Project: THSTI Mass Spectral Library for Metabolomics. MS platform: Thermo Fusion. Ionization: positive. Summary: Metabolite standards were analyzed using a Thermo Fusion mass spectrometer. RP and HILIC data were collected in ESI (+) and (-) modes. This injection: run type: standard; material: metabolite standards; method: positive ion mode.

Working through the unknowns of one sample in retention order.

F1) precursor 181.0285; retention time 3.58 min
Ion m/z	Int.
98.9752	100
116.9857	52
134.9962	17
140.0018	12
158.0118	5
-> Reads as calcium adduct ion (CaC6H9N2O2+). Confidence 0.89.

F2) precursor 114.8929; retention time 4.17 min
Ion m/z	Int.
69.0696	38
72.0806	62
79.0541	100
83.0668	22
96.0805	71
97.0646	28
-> No confident match or formula.

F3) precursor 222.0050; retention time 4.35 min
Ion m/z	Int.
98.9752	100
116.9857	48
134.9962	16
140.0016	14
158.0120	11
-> Reads as calcium adduct ion (CaC6H9NO4Na+). Confidence 0.94.

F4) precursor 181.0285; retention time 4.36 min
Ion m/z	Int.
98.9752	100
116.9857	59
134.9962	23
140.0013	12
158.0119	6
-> Reads as calcium adduct ion (CaC6H9N2O2+). Confidence 0.89.

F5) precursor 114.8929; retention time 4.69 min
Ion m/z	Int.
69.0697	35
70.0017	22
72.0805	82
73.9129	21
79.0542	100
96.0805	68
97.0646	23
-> Unassigned.

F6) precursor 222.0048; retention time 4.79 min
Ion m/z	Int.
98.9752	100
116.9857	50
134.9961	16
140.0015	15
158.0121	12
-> Reads as calcium adduct ion (CaC6H9NO4Na+). Confidence 0.94.

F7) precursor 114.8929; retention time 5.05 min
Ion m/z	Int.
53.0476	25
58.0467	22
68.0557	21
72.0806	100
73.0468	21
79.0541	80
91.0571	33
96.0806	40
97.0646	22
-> Not annotated.

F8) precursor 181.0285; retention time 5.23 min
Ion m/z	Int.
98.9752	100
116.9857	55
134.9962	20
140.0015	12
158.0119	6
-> Reads as calcium adduct ion (CaC6H9N2O2+). Confidence 0.89.

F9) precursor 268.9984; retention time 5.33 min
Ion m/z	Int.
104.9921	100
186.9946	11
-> Reads as salt cluster ion (C6H9O6Na4+). Confidence 0.97.

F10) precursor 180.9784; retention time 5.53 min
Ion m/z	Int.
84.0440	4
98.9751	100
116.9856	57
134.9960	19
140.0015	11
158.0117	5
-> Reads as inorganic or metal-containing ion. Confidence 0.80.

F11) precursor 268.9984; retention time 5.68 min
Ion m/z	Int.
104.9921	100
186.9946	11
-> Reads as salt cluster ion (C6H9O6Na4+). Confidence 0.97.

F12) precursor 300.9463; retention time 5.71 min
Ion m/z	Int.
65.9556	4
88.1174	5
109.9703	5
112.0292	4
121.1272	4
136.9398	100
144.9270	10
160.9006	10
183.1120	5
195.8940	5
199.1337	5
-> Reads as salt cluster ion (C6H9O6Na2K2+). A better scan would help confirm this. Confidence 0.95.

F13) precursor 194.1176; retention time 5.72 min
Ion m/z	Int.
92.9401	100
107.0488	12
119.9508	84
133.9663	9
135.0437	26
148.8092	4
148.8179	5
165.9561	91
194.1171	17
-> Tentative composition C11H16NO2+. Some main peaks are unassigned, so the spectrum may be mixed.

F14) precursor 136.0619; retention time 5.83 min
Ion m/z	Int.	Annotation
92.0241	6	C4H2N3+ (loss of CH4N2)
94.9392	22
119.0348	19	C5H3N4+ (loss of NH3)
136.0614	100	C5H6N5+ precursor
-> The ion is C5H6N5+. Confidence 1.00.

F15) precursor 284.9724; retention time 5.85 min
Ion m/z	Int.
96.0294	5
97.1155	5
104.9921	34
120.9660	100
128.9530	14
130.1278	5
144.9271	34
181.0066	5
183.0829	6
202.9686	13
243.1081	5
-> Reads as inorganic or metal-containing ion. Confidence 0.80.
